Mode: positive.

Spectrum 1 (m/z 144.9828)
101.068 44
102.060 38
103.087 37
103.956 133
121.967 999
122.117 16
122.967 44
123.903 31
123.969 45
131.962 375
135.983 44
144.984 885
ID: Probably not a sample metabolite as such: iron adduct ion, FeC3H7NO2+. A better scan would help confirm this. It comes off at 9.9 min.

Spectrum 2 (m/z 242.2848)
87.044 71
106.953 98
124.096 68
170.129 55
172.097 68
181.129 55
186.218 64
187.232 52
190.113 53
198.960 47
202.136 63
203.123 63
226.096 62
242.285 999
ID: Best ion formula, uncertain: C16H36N+. It comes off at 9.9 min.

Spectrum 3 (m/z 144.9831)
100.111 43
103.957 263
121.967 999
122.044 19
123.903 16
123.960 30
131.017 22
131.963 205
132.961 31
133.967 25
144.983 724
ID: Likely inorganic or metal-containing ion. It comes off at 9.9 min.

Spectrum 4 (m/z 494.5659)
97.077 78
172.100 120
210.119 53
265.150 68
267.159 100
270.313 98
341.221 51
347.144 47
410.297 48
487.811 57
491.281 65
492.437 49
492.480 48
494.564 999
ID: Best ion formula, uncertain: C34H72N+. It comes off at 9.9 min.

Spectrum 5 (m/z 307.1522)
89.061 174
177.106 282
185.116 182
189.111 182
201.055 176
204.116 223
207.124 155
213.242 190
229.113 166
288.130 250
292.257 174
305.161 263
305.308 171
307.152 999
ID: Best ion formula, uncertain: C15H24NaO5+. A better scan would help confirm this. Some main peaks are unassigned, so the spectrum may be mixed. It comes off at 9.9 min.

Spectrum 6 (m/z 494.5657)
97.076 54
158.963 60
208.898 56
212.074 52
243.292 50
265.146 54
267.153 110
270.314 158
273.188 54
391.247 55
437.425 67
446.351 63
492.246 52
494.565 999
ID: Best ion formula, uncertain: C34H72N+. It comes off at 9.9 min.

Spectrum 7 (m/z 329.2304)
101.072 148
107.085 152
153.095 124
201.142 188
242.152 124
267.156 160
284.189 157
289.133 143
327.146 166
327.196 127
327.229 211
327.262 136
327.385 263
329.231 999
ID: Small ions: 107.085 C8H11+. It comes off at 9.9 min.

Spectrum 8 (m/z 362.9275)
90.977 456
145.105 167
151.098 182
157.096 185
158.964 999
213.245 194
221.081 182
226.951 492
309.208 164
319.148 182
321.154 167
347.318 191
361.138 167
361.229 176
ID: Likely inorganic or metal-containing ion. A better scan would help confirm this. It comes off at 9.9 min.

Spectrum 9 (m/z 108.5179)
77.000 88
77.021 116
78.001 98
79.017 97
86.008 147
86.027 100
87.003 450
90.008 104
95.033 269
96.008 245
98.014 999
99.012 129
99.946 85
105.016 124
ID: No confident match or formula. It comes off at 10.0 min.

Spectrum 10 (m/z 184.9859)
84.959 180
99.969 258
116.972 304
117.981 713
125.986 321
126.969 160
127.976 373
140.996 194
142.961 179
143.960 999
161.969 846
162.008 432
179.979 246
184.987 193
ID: Likely inorganic or metal-containing ion. A better scan would help confirm this. It comes off at 10.0 min.

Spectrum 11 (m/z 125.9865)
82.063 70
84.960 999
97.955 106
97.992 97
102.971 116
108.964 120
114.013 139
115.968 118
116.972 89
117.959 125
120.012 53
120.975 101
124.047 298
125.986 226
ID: Likely inorganic or metal-containing ion. It comes off at 10.0 min.

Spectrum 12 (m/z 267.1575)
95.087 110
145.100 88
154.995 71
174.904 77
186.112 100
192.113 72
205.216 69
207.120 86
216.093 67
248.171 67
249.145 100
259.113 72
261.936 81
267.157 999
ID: Best ion formula, uncertain: C13H24NaO4+. It comes off at 10.0 min.

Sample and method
Listed for the study as a whole: Homo sapiens, environmental samples
Acquired on: maXis
Preparation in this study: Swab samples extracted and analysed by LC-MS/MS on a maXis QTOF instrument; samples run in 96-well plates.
Run details: material: house floor surface
Data set: Amazon skin and environmental samples
Keywords: Amazon, skin, environment
